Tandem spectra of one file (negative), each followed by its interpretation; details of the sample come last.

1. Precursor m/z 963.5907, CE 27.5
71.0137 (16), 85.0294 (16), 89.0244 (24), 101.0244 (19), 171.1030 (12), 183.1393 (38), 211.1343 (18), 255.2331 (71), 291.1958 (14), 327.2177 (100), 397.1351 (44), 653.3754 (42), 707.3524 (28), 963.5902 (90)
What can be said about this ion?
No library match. No formula scored well. Fragments with one fitting formula: 171.1030 C9H15O3-, 101.0244 C4H5O3-, 89.0244 C3H5O3-, 85.0294 C4H5O2-, 71.0137 C3H3O2-.

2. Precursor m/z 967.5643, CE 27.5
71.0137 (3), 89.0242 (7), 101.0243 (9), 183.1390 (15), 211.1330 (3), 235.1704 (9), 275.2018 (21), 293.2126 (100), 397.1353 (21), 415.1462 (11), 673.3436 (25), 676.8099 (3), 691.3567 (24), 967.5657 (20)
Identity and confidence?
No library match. No formula scored well. Fragments with one fitting formula: 101.0243 C4H5O3-, 89.0242 C3H5O3-.

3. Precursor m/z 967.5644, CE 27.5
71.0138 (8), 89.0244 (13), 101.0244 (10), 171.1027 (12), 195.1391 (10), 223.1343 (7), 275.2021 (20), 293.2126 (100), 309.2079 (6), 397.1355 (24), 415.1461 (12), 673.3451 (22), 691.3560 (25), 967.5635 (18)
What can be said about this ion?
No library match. No formula scored well. Fragments with one fitting formula: 171.1027 C9H15O3-, 101.0244 C4H5O3-, 89.0244 C3H5O3-, 71.0138 C3H3O2-.

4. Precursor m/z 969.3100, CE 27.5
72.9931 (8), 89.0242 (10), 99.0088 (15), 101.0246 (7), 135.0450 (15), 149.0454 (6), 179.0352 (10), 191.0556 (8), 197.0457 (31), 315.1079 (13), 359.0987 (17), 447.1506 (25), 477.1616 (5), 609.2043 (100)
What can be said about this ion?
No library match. No formula scored well. Fragments with one fitting formula: 101.0246 C4H5O3-, 99.0088 C4H3O3-, 89.0242 C3H5O3-, 72.9931 C2HO3-.

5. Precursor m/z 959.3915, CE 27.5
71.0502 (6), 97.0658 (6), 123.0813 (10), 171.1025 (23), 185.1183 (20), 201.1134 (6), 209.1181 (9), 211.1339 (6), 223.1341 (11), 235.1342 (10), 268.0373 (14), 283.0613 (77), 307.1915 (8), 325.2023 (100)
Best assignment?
Best ion formula, uncertain: C48H63O20-.
Fragment ions: 71.0502 C4H7O- | 97.0658 C6H9O- | 123.0813 C8H11O- | 171.1025 C9H15O3- | 185.1183 C10H17O3- | 201.1134 C10H17O4- | 209.1181 C12H17O3- | 211.1339 C12H19O3- | 223.1341 C13H19O3- | 235.1342 C14H19O3- | 268.0373 C15H8O5-• | 283.0613 C16H11O5- | 307.1915 C18H27O4- | 325.2023 C18H29O5-

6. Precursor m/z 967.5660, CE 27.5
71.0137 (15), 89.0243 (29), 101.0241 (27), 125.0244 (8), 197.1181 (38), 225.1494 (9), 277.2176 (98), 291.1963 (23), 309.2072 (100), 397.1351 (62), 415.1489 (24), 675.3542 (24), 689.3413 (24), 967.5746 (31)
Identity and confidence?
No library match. No formula scored well. Fragments with one fitting formula: 125.0244 C6H5O3-, 101.0241 C4H5O3-, 89.0243 C3H5O3-, 71.0137 C3H3O2-.

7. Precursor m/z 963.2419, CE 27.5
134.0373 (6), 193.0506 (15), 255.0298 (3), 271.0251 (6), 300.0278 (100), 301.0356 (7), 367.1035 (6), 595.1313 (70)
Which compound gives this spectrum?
Likely formula C43H48O25 ([M-H]-, ion C43H47O25-).
Fragment ions: 193.0506 C10H9O4- | 300.0278 C15H8O7-• | 301.0356 C15H9O7- | 367.1035 C17H19O9- | 595.1313 C26H27O16-

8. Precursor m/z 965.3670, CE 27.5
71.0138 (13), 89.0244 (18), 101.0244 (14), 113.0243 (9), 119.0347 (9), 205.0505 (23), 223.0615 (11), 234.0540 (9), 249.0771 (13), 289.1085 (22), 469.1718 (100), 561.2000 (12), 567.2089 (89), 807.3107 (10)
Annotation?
Best ion formula, uncertain: C46H61O22-.
Fragment ions: 71.0138 C3H3O2- | 89.0244 C3H5O3- | 101.0244 C4H5O3- | 113.0243 C5H5O3- | 119.0347 C4H7O4- | 205.0505 C11H9O4- | 223.0615 C11H11O5- | 249.0771 C13H13O5- | 289.1085 C16H17O5- | 469.1718 C22H29O11- | 561.2000 C28H33O12- | 567.2089 C27H35O13- | 807.3107 C39H51O18-

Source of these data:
Source given for the study: Coptis chinensis
Mass spectrometer: Q Exactive
Data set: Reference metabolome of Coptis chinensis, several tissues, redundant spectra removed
